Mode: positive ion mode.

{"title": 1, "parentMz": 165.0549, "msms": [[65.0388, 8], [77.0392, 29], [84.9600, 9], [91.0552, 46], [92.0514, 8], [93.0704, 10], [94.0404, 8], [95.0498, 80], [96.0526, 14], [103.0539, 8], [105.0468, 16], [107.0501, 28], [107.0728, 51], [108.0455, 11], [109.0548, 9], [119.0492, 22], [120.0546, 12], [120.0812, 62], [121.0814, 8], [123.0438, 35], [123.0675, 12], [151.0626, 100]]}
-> Precursor loses CH2O2 to 119.0492, C2H2O3 to 91.0552. Fragments with one fitting formula: 95.0498 C6H7O+, 91.0552 C7H7+, 77.0392 C6H5+. Commonly read as 91.0552 (benzyl or tropylium), though other structures fit. Formula: undetermined. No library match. RT 0.3 min.

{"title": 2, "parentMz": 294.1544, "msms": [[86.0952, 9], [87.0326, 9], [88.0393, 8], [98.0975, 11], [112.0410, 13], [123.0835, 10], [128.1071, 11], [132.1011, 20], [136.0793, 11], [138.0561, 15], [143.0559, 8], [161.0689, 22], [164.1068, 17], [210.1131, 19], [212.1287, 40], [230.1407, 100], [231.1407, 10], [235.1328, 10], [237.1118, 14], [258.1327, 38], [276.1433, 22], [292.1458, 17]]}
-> Precursor loses H2O to 276.1433, 2 H2O to 258.1327, C6H10O5 to 132.1011. Peaks explained: 212.1287 C11H18NO3+, 210.1131 C11H16NO3+, 164.1068 C10H14NO+. Ion formula C12H24NO7+; adduct and structure open. RT 0.4 min.

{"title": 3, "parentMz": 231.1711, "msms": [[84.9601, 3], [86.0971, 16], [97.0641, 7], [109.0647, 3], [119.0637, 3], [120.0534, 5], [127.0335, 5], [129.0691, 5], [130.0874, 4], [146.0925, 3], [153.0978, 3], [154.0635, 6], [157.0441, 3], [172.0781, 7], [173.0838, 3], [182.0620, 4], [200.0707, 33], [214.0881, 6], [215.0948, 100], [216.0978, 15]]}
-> Ion formula C11H23N2O3+; adduct and structure open. A better scan would help confirm this. Some main peaks are unassigned, so the spectrum may be mixed. RT 0.7 min.

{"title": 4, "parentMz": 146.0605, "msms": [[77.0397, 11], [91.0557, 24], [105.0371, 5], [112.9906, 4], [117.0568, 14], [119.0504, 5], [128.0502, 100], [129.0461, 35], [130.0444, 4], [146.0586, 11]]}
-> Precursor loses H2O to 128.0502. Ion formula C9H8NO+; adduct and structure open. A better scan would help confirm this. RT 2.9 min.

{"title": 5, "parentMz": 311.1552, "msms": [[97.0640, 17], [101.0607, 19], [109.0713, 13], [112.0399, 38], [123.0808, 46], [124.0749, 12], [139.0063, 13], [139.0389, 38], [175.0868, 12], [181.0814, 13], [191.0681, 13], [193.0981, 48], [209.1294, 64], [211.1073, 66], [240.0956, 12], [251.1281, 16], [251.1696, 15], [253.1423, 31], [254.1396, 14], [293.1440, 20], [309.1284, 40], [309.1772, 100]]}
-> Precursor loses H2O to 293.1440. Fragments with one fitting formula: 112.0399 C5H6NO2+, 101.0607 C5H9O2+. Formula: undetermined. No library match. RT 3.1 min.

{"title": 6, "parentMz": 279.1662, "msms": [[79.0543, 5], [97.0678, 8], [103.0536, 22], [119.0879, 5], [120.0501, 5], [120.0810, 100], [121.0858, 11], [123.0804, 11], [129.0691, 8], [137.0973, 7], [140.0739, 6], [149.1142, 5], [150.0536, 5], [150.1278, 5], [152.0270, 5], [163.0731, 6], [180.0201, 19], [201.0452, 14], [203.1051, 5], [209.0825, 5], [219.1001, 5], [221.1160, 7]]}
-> Fragments with one fitting formula: 150.1278 C10H16N+, 79.0543 C6H7+. Formula: undetermined. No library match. RT 3.5 min.

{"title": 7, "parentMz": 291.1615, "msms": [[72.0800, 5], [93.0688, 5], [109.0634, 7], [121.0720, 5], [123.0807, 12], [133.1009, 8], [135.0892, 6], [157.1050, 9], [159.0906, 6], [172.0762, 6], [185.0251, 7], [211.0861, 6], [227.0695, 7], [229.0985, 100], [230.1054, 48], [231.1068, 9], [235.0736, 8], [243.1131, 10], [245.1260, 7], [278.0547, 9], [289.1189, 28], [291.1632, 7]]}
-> Fragments with one fitting formula: 133.1009 C10H13+. Formula: undetermined. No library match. RT 3.6 min.

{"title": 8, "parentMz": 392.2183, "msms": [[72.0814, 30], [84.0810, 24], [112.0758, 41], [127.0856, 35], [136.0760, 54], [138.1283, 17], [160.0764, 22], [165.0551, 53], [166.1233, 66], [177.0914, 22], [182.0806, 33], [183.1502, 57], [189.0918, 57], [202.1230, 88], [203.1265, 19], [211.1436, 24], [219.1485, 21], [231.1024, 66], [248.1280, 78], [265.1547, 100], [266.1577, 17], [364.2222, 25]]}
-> Precursor loses CO to 364.2222. C20H30N3O5+; most likely C20H29N3O5 as [M+H]+. No structure assigned. RT 3.7 min.

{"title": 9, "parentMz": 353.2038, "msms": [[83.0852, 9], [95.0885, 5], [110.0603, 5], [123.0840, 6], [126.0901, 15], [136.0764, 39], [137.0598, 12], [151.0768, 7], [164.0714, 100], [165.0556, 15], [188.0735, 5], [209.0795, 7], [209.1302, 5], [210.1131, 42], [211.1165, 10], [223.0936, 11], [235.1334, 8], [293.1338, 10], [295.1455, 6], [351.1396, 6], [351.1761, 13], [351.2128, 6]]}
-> Fragments with one fitting formula: 136.0764 C8H10NO+, 110.0603 C6H8NO+, 83.0852 C6H11+. Commonly read as 136.0764 (tyrosine immonium), though other structures fit. Tentative formulas, best first: C13H29N4O7+ (68% of fragment height). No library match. RT 3.8 min.

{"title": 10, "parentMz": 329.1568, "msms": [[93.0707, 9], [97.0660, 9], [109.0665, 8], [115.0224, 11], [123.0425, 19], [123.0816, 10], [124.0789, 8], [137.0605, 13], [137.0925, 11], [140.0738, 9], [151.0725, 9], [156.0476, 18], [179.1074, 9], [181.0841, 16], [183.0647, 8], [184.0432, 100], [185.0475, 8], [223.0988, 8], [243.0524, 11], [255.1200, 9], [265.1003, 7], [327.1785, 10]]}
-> Fragments with one fitting formula: 93.0707 C7H9+. Formula: undetermined. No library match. RT 3.8 min.

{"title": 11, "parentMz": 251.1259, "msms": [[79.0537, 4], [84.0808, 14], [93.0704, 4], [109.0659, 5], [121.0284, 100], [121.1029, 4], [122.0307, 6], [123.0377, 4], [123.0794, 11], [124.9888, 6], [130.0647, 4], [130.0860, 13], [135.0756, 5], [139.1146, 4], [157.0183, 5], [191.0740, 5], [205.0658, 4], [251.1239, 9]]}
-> Fragments with one fitting formula: 84.0808 C5H10N+. Formula: undetermined. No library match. RT 3.8 min.

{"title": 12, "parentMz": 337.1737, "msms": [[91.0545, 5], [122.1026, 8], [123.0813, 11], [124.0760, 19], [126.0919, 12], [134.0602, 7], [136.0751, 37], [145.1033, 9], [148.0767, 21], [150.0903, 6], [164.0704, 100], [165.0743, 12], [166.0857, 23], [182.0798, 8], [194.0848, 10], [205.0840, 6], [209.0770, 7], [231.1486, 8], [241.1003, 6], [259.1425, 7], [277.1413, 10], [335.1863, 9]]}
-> Fragments with one fitting formula: 126.0919 C7H12NO+, 124.0760 C7H10NO+, 91.0545 C7H7+. Tentative formulas, best first: C12H25N4O7+ (76% of fragment height). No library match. RT 4.0 min.

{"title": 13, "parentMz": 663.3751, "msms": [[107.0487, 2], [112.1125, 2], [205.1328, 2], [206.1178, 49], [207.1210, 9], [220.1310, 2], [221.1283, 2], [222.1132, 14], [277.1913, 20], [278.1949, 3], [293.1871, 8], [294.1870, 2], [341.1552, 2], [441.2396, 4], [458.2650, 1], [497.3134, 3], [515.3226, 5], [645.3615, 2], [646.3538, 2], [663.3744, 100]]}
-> C37H51N4O7+; most likely C37H50N4O7 as [M+H]+. No structure assigned. Class: Phenols. RT 4.0 min.
Chance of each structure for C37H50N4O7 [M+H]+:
- O=C(CCc1ccc(O)cc1)NCCCNCCCCN(CCCNC(=O)CCc1ccc(O)c(O)c1)C(=O)CCc1ccc(O)cc1 (in silico), p=0.17
- something else, p=0.83

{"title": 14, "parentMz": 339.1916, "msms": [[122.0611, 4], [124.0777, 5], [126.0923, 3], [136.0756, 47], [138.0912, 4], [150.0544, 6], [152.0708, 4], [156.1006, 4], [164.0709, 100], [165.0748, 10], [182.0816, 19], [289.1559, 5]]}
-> Tentative formulas, best first: C17H27N2O5+ (67% of fragment height). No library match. RT 4.1 min.

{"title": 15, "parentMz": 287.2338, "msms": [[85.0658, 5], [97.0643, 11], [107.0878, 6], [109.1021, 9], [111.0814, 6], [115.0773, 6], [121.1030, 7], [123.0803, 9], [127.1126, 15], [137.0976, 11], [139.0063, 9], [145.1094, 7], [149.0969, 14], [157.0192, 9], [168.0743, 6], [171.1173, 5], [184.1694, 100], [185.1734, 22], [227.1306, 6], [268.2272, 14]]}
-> Tentatively carboxymethyl-dimethyl-[3-(octanoylamino)propyl]azanium, CCCCCCCC(=O)NCCC[N+](C)(C)CC(=O)[O-] (C15H30N2O3, [M+H]+). RT 4.2 min.
Chance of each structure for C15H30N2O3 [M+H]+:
- carboxymethyl-dimethyl-[3-(octanoylamino)propyl]azanium, CCCCCCCC(=O)NCCC[N+](C)(C)CC(=O)[O-], p=0.59
- something else, p=0.41

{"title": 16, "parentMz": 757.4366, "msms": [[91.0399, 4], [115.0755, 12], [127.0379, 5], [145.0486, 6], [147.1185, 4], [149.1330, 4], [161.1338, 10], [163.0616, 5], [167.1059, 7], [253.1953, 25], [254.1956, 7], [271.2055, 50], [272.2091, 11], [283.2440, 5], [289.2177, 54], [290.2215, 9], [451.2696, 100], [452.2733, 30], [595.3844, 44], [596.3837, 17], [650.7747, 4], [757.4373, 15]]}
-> Precursor loses C6H10O5 to 595.3844. Main product ions: 451.2696 C25H39O7+, 289.2177 C19H29O2+, 271.2055 C19H27O+. Tentatively CC1CCC2(OC1)OC1CC3C4CC(OC5OC(CO)C(OC6OC(CO)C(O)C(O)C6O)C(O)C5O)C5CC(O)CCC5(C)C4CCC3(C)C1C2C or a related isomer (C39H64O14, [M+H]+). Class: Steroids and steroid derivatives. RT 4.2 min.

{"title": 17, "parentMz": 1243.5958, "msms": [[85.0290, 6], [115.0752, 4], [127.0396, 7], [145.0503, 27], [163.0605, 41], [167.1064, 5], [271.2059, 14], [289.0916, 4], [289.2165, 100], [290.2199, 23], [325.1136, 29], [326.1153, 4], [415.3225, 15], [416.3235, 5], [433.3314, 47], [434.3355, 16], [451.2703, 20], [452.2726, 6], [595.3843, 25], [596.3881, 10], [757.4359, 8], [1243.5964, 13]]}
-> Best ion formula, uncertain: C57H93O29+. Class: Steroids and steroid derivatives. What was isolated is the M+2 isotope of that ion. RT 4.2 min.

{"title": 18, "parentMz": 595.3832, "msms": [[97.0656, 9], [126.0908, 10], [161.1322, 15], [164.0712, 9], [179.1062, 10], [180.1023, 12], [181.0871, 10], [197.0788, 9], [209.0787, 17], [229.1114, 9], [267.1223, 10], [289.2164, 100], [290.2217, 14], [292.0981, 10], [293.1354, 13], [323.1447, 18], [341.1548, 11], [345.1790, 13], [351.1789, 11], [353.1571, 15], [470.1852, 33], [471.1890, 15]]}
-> Ion formula C33H55O9+; adduct and structure open. A better scan would help confirm this. RT 4.3 min.

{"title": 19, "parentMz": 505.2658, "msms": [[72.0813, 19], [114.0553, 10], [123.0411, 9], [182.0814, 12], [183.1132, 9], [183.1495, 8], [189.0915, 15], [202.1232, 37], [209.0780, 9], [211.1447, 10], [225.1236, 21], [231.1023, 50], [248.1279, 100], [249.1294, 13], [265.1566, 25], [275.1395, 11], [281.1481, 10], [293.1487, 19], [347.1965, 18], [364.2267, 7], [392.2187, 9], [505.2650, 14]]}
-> C25H37N4O7+; most likely C25H36N4O7 as [M+H]+. No structure assigned. RT 4.3 min.
Chance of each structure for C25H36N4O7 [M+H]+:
- CC(=O)NC(C)C(=O)NC1C(=O)NC(C(C)C)C(=O)NC(C(=O)O)Cc2ccc(cc2)OC1C(C)C (in silico), p=0.11
- something else, p=0.89

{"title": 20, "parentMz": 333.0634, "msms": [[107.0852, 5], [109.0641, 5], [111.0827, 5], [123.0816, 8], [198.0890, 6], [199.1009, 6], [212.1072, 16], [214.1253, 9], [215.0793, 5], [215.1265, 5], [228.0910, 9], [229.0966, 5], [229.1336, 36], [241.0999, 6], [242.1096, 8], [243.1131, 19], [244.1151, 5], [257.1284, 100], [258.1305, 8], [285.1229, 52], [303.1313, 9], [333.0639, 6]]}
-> Ion formula C12H14N4NaO4S+; adduct and structure open. This ion alone may not settle the call. Some main peaks are unassigned, so the spectrum may be mixed. RT 4.4 min.

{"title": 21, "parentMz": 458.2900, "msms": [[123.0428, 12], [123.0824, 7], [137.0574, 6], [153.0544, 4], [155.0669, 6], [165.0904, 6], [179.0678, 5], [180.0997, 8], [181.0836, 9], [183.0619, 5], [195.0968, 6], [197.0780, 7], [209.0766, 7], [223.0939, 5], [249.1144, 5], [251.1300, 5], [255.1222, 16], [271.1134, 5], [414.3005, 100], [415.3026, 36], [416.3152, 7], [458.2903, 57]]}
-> Precursor loses CO2 to 414.3005. Best ion formula, uncertain: C27H40NO5+. A better scan would help confirm this. RT 4.4 min.

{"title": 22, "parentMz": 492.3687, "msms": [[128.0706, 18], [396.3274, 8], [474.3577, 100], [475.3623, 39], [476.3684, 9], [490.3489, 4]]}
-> Precursor loses H2O to 474.3577. C29H50NO5+; most likely C29H49NO5 as [M+H]+. No structure assigned. Class: Steroids and steroid derivatives. RT 4.5 min.

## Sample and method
Source given for the study: Homo sapiens
MS platform: maXis
Study design: A foodomics reference dataset profiling metabolites of many foods, beverages, feces and plasma by untargeted LC-MS/MS. Each run is a different food item, so there is no designed comparison between conditions.
Method: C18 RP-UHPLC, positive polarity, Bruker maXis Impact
Extract: ethanol
Project: CIAO C18-LC-MS/MS Positive Polarity
Tags: fecal, plasma, food
